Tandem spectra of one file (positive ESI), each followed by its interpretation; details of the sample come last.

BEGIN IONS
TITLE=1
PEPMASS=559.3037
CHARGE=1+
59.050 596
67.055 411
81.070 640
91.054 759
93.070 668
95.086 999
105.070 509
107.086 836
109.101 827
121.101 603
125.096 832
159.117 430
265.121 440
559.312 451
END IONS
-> Candidate ion formulas, none certain: C35H43O6+, score 0.42. Small ions: 159.117 C12H15+, 125.096 C8H13O+, 121.101 C9H13+, 109.101 C8H13+, 107.086 C8H11+, 105.070 C8H9+, 95.086 C7H11+, 93.070 C7H9+, 91.054 C7H7+, 81.070 C6H9+, 67.055 C5H7+, 59.050 C3H7O+. Retention time: 4.9 min.

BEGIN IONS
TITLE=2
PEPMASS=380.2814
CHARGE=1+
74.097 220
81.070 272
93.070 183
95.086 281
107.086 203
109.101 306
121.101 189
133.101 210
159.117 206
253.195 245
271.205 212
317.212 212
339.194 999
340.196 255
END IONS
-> Small ions: 159.117 C12H15+, 133.101 C10H13+, 121.101 C9H13+, 109.101 C8H13+, 107.086 C8H11+, 95.086 C7H11+, 93.070 C7H9+, 81.070 C6H9+, 74.097 C4H12N+. Retention time: 5.0 min.

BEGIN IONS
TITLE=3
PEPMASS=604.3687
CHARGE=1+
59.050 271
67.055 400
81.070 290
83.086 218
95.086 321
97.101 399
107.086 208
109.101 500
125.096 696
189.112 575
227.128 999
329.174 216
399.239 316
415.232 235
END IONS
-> Ion formula probably C30H54NO11+. Retention time: 5.1 min.
Fragment ions: 59.050: C3H7O+; 67.055: C5H7+; 81.070: C6H9+; 83.086: C6H11+; 95.086: C7H11+; 97.101: C7H13+; 107.086: C8H11+; 109.101: C8H13+; 125.096: C8H13O+; 189.112: C9H17O4+; 227.128: C12H19O4+; 329.174: C20H25O4+; 399.239: C21H35O7+; 415.232: C21H35O8+

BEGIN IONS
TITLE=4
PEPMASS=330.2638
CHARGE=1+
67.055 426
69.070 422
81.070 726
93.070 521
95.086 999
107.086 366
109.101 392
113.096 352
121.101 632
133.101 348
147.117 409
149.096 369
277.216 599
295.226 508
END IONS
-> [M+NH4]+ of C18H32O4; a weak lead is CCCCCC1OC1CC1OC1CCCCCCCC(=O)O or something close to it. Retention time: 5.1 min.
Possible structures for C18H32O4 [M+NH4]+ (probability): 0.41 CCCCCC1OC1CC1OC1CCCCCCCC(=O)O; 0.59 something else
Fragment ions: 67.055: C5H7+; 69.070: C5H9+; 81.070: C6H9+; 93.070: C7H9+; 95.086: C7H11+; 107.086: C8H11+; 109.101: C8H13+; 113.096: C7H13O+; 121.101: C9H13+; 133.101: C10H13+; 147.117: C11H15+; 149.096: C10H13O+; 277.216: C18H29O2+ (loss of 2 H2O + NH3); 295.226: C18H31O3+ (loss of H2O + NH3)

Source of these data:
Species: Mus musculus
Mass spectrometer: Q Exactive
Preparation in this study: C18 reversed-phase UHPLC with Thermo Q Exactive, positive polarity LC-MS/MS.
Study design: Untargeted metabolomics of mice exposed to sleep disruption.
Treatment: sleep disruption (group not specified)
Method: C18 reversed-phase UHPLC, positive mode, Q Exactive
Strain: C57BL/6N
Project: ONR MouseStudy
